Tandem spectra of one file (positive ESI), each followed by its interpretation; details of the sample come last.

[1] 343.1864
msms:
  343.1869: 1.00  # C16H27N2O6+ precursor
  326.1715: 0.02
  315.1343: 0.01
  309.1449: 0.03  # C15H21N2O5+ (CH6O lost)
  267.1345: 0.02  # C13H19N2O4+ (C3H8O2 lost)
  243.1342: 0.01
  239.1392: 0.01
  229.1550: 0.18  # C11H21N2O3+
  228.1346: 0.03
  213.0876: 0.10  # C9H13N2O4+
  211.1083: 0.01
  200.1401: 0.10
  196.0614: 0.01
  185.0927: 0.24  # C8H13N2O3+
  183.1135: 0.03  # C9H15N2O2+
  167.0818: 0.02  # C8H11N2O2+
  155.1183: 0.02  # C8H15N2O+
  141.1028: 0.02  # C7H13N2O+
  136.0763: 0.12  # C8H10NO+
  132.1023: 0.03  # C6H14NO2+
  130.0867: 0.03  # C6H12NO2+
  129.1026: 0.03  # C6H13N2O+
  125.0714: 0.01
  116.0709: 0.13  # C5H10NO2+
  110.0715: 0.02
  88.0395: 0.02  # C3H6NO2+
  86.0966: 0.26  # C5H12N+
  84.0810: 0.08  # C5H10N+
  81.0338: 0.02
  72.0812: 0.11  # C4H10N+
  70.0655: 0.43  # C4H8N+
Best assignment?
Tentative composition C16H27N2O6+. Estimated probability 0.65.

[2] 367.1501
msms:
  187.1084: 0.34  # C8H15N2O3+
  175.0717: 0.29  # C6H11N2O4+
  166.0868: 0.42  # C9H12NO2+
  159.1131: 1.00  # C7H15N2O2+
  157.0612: 0.24  # C6H9N2O3+
  142.0504: 0.55  # C6H8NO3+
  136.0763: 0.23  # C8H10NO+
  120.0812: 0.32  # C8H10N+
  110.0718: 0.25
  84.0811: 0.27  # C5H10N+
  72.0812: 0.24  # C4H10N+
Annotation?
Tentative composition C17H23N2O7+. The call may need more than this one scan. Estimated probability 0.52.

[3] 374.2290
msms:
  261.1448: 0.06  # C11H21N2O5+
  227.1757: 0.13  # C12H23N2O2+
  200.1846: 0.05
  200.1401: 0.04
  199.1811: 0.40  # C11H23N2O+
  189.1240: 0.07  # C8H17N2O3+
  187.0719: 0.04
  185.1654: 0.04
  159.0767: 0.05  # C6H11N2O3+
  148.0608: 0.07  # C5H10NO4+
  147.0768: 0.05  # C5H11N2O3+
  143.1184: 0.05  # C7H15N2O+
  141.0663: 0.04  # C6H9N2O2+
  132.1023: 0.06  # C6H14NO2+
  130.0502: 0.04  # C5H8NO3+
  107.0732: 0.04
  102.0552: 0.03
  87.0999: 0.04
  86.0966: 1.00  # C5H12N+
  84.0810: 0.06  # C5H10N+
  84.0446: 0.03
  72.0811: 0.06  # C4H10N+
  70.0655: 0.06  # C4H8N+
Which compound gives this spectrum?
Likely formula C17H31N3O6 ([M+H]+, ion C17H32N3O6+). Estimated probability 1.00.
Candidates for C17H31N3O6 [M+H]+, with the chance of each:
0.11 Leu-Leu-Glu, CC(C)CC(N)C(=O)NC(CC(C)C)C(=O)NC(CCC(=O)O)C(=O)O
0.06 Ile-Leu-Glu, CCC(C)C(N)C(=O)NC(CC(C)C)C(=O)NC(CCC(=O)O)C(=O)O
0.04 Ile-Ile-Glu, CCC(C)C(N)C(=O)NC(C(=O)NC(CCC(=O)O)C(=O)O)C(C)CC
0.79 something else

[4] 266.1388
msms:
  266.1387: 0.22  # C14H20NO4+ precursor
  209.1289: 0.06
  208.0691: 0.13
  207.0658: 1.00  # C11H11O4+ (C3H9N lost)
  204.1025: 0.04  # C12H14NO2+ (C2H6O2 lost)
  176.1076: 0.04  # C11H14NO+ (C3H6O3 lost)
  166.0867: 0.06  # C9H12NO2+
  163.0392: 0.10  # C9H7O3+
  146.0929: 0.26
  144.0482: 0.10
  123.0751: 0.10
  122.0717: 0.49
  121.0652: 0.10  # C8H9O+
  120.0812: 0.03
  114.0917: 0.05  # C6H12NO+
  113.9641: 0.14
  101.0601: 0.05  # C5H9O2+
  95.0606: 0.04
  86.0967: 0.06  # C5H12N+
  74.0608: 0.03
  70.0657: 0.03
Best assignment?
[M]+ of C14H20NO4; a weak lead is Caffeoylcholine, C[N+](C)(C)CCOC(=O)C=Cc1ccc(O)c(O)c1 or something close to it. Estimated probability 0.51.

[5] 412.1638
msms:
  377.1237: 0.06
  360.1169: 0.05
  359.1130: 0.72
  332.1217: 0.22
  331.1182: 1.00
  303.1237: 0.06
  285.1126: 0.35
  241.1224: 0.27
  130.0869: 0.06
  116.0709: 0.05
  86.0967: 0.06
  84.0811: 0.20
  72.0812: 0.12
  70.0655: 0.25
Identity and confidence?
By mass alone: 130.0869 C6H12NO2+, 86.0967 C5H12N+, 84.0811 C5H10N+, 72.0812 C4H10N+, 70.0655 C4H8N+. Commonly read as 84.0811 (lysine or pipecolate immonium), 70.0655 (proline immonium), though other structures fit.

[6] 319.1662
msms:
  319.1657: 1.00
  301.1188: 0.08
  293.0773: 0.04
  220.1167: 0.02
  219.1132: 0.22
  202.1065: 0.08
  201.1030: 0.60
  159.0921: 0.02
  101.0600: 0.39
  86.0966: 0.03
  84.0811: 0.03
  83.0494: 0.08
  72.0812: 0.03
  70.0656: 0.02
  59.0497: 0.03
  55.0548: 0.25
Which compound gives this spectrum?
By mass alone: 101.0600 C5H9O2+, 86.0966 C5H12N+, 84.0811 C5H10N+, 83.0494 C5H7O+, 72.0812 C4H10N+, 55.0548 C4H7+. Formula candidates: C17H23N2O4+ (77% of fragment height).

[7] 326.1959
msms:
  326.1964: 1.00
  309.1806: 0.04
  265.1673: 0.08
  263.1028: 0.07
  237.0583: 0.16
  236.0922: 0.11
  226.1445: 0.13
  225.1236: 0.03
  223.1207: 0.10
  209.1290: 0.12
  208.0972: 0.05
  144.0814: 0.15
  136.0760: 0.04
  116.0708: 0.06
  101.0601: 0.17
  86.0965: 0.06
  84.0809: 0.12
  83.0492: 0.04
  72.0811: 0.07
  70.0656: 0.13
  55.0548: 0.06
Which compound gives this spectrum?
By mass alone: 144.0814 C10H10N+, 136.0760 C8H10NO+, 116.0708 C5H10NO2+, 101.0601 C5H9O2+, 86.0965 C5H12N+, 84.0809 C5H10N+, 83.0492 C5H7O+, 72.0811 C4H10N+, 70.0656 C4H8N+, 55.0548 C4H7+. Commonly read as 136.0760 (tyrosine immonium), 86.0965 (leucine or isoleucine immonium), 84.0809 (lysine or pipecolate immonium), though other structures fit.

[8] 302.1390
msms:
  302.1389: 1.00  # C17H20NO4+ precursor
  286.1271: 0.02
  285.1237: 0.35
  267.1133: 0.01
  227.1757: 0.02
  225.1023: 0.01
  213.1390: 0.01
  203.0904: 0.05
  202.0870: 0.44  # C12H12NO2+
  199.1813: 0.09
  189.1240: 0.03
  158.1177: 0.02
  105.0701: 0.27  # C8H9+
  101.0600: 0.13  # C5H9O2+
  86.0966: 0.40  # C5H12N+
  84.0811: 0.04  # C5H10N+
  83.0494: 0.02  # C5H7O+
  72.0812: 0.04  # C4H10N+
  70.0655: 0.04  # C4H8N+
  55.0548: 0.11  # C4H7+
Annotation?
Tentative composition C17H20NO4+. The call may need more than this one scan. Estimated probability 0.84.
Candidates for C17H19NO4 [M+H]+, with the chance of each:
0.11 CC(=O)C(=Cc1ccc2c(c1)OCO2)C(=O)N1CCCCC1 (in silico)
0.89 something else

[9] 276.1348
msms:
  276.1353: 0.06  # C14H18N3O3+ precursor
  260.1118: 0.13
  259.1081: 0.78  # C14H15N2O3+ (NH3 lost)
  245.0924: 0.05  # C13H13N2O3+ (CH5N lost)
  231.1132: 0.09  # C13H15N2O2+ (CH3NO lost)
  218.1054: 0.19  # C12H14N2O2+•
  217.0975: 0.03
  212.1288: 0.05
  170.0604: 0.23  # C11H8NO+
  166.0866: 0.09  # C9H12NO2+
  160.0953: 0.11
  159.0920: 1.00  # C10H11N2+
  145.0846: 0.06
  144.0812: 0.55  # C10H10N+
  132.0813: 0.29  # C9H10N+
  130.0656: 0.22  # C9H8N+
  120.0812: 0.17  # C8H10N+
  88.0395: 0.08  # C3H6NO2+
  84.0810: 0.04  # C5H10N+
  84.0446: 0.07  # C4H6NO+
  72.0812: 0.04
Which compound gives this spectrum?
Likely tryptophylalanine, CC(NC(=O)C(N)Cc1c[nH]c2ccccc12)C(=O)O or a close isomer (C14H17N3O3, [M+H]+). Likely class: Carboxylic acids and derivatives. Estimated probability 0.75.
Candidates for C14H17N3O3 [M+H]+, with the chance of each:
0.75 tryptophylalanine, CC(NC(=O)C(N)Cc1c[nH]c2ccccc12)C(=O)O
0.25 something else

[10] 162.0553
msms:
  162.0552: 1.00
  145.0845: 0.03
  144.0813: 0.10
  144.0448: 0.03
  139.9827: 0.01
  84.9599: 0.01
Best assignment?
Likely formula C9H7NO2 ([M+H]+, ion C9H8NO2+).

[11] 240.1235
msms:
  240.1235: 1.00  # C12H18NO4+ precursor
  224.1649: 0.02
  224.0922: 0.02
  223.1080: 0.04
  222.1131: 0.06  # C12H16NO3+ (H2O lost)
  221.1290: 0.05
  219.0813: 0.02
  211.9412: 0.03
  210.1242: 0.02
  198.0769: 0.04  # C9H12NO4+ (C3H6 lost)
  196.0977: 0.02  # C10H14NO3+ (C2H4O lost)
  195.1137: 0.01
  194.0820: 0.02  # C10H12NO3+ (C2H6O lost)
  193.9308: 0.14
  188.9252: 0.04
  180.1025: 0.02
  180.0661: 0.03  # C9H10NO3+ (C3H8O lost)
  176.1076: 0.03  # C11H14NO+ (CH2O2 + H2O lost)
  170.9144: 0.07
  142.9486: 0.03
  141.0745: 0.03
  140.0712: 0.43  # C7H10NO2+
  137.0239: 0.02  # C7H5O3+
  134.0970: 0.02  # C9H12N+
  127.0394: 0.02  # C6H7O3+
  126.0554: 0.03  # C6H8NO2+
  119.0530: 0.02
  113.9641: 0.02
  110.0604: 0.02  # C6H8NO+
  108.0447: 0.04  # C6H6NO+
  101.0600: 0.18  # C5H9O2+
  94.0654: 0.02
  84.0810: 0.06  # C5H10N+
  83.0494: 0.03  # C5H7O+
  70.0656: 0.04  # C4H8N+
  55.0548: 0.12  # C4H7+
What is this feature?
Tentative composition C12H18NO4+. Estimated probability 0.78.

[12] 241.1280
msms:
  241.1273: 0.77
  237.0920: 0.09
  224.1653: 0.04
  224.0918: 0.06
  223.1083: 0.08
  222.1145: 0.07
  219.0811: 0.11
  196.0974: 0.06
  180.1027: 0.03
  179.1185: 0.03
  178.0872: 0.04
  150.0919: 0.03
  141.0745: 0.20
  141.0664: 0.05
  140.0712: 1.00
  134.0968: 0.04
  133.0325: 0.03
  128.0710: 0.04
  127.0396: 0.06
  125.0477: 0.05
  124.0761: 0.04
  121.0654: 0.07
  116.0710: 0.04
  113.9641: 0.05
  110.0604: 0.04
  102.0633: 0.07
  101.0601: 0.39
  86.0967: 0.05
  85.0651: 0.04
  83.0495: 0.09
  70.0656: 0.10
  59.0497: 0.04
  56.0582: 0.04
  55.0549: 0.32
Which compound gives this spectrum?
By mass alone: 121.0654 C8H9O+, 101.0601 C5H9O2+, 86.0967 C5H12N+, 83.0495 C5H7O+, 70.0656 C4H8N+, 55.0549 C4H7+.

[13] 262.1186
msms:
  245.0924: 0.14  # C13H13N2O3+ (NH3 lost)
  203.0822: 0.03
  170.0605: 0.04  # C11H8NO+ (C2H8N2O2 lost)
  169.1340: 0.03
  159.0920: 0.10  # C10H11N2+
  150.0587: 0.18
  144.0813: 0.10  # C10H10N+
  133.0322: 0.04
  132.0812: 0.03
  104.0531: 0.03
  87.1000: 0.04
  86.0966: 1.00  # C5H12N+
Identity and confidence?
Likely Trp-gly, NC(Cc1c[nH]c2ccccc12)C(=O)NCC(=O)O or a close isomer (C13H15N3O3, [M+H]+). Likely class: Carboxylic acids and derivatives. Estimated probability 0.75.
Candidates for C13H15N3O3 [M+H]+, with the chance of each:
0.75 Trp-gly, NC(Cc1c[nH]c2ccccc12)C(=O)NCC(=O)O
0.25 something else

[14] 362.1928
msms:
  243.1344: 0.16  # C11H19N2O4+
  232.1012: 0.06
  231.0980: 0.73  # C9H15N2O5+
  217.1373: 0.09
  204.1068: 0.08
  203.1034: 1.00  # C8H15N2O4+
  197.1293: 0.08  # C10H17N2O2+
  185.0927: 0.17  # C8H13N2O3+
  170.0451: 0.04
  168.0659: 0.22  # C8H10NO3+
  159.0768: 0.03
  140.0712: 0.45  # C7H10NO2+
  132.1024: 0.14  # C6H14NO2+
  102.0552: 0.13  # C4H8NO2+
  101.0712: 0.12  # C4H9N2O+
  86.0967: 0.24  # C5H12N+
  84.0810: 0.09  # C5H10N+
  84.0446: 0.13  # C4H6NO+
  74.0604: 0.33  # C3H8NO+
  72.0812: 0.05  # C4H10N+
  70.0655: 0.06  # C4H8N+
  56.0500: 0.05  # C3H6N+
Best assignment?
[M+H]+ of C15H27N3O7; a weak lead is Thr-Glu-Ile, CCC(C)C(NC(=O)C(CCC(=O)O)NC(=O)C(N)C(C)O)C(=O)O or something close to it. Likely class: Polypeptides. Estimated probability 0.51.
Candidates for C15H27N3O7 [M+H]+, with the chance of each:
0.25 Thr-Glu-Leu, CC(C)CC(NC(=O)C(CCC(=O)O)NC(=O)C(N)C(C)O)C(=O)O
0.09 Thr-Glu-Ile, CCC(C)C(NC(=O)C(CCC(=O)O)NC(=O)C(N)C(C)O)C(=O)O
0.66 something else

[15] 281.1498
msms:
  281.1498: 0.66  # C14H21N2O4+ precursor
  265.1551: 0.07
  195.1136: 0.07  # C10H15N2O2+ (C4H6O2 lost)
  182.0818: 0.18  # C9H12NO3+ (C5H9NO lost)
  165.0551: 0.13  # C9H9O3+
  136.0762: 0.11  # C8H10NO+
  120.0812: 0.05  # C8H10N+
  118.0866: 0.10  # C5H12NO2+
  101.0600: 0.07  # C5H9O2+
  96.0446: 0.09  # C5H6NO+
  87.0443: 0.03
  86.0966: 0.06  # C5H12N+
  84.0810: 0.07  # C5H10N+
  73.0845: 0.04
  72.0812: 1.00  # C4H10N+
  70.0655: 0.03
  55.0548: 0.08  # C4H7+
Best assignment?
Likely Val-Tyr, CC(C)C(N)C(=O)NC(Cc1ccc(O)cc1)C(=O)O or a close isomer (C14H20N2O4, [M+H]+). Likely class: Carboxylic acids and derivatives. Estimated probability 0.83.
Candidates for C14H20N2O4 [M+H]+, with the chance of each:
0.83 Val-Tyr, CC(C)C(N)C(=O)NC(Cc1ccc(O)cc1)C(=O)O
0.17 something else

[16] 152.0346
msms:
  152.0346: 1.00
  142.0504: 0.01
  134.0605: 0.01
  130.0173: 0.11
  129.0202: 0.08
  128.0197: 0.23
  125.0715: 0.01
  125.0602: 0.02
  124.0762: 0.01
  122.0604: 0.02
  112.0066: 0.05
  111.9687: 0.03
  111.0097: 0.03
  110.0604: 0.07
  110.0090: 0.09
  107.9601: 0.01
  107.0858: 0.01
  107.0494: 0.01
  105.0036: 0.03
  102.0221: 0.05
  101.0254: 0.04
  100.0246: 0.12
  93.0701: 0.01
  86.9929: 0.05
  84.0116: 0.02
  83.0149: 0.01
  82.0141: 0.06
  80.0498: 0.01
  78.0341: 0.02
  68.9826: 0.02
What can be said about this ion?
Tentative composition C7H6NO3+. Another ion of the same compound would help confirm this.
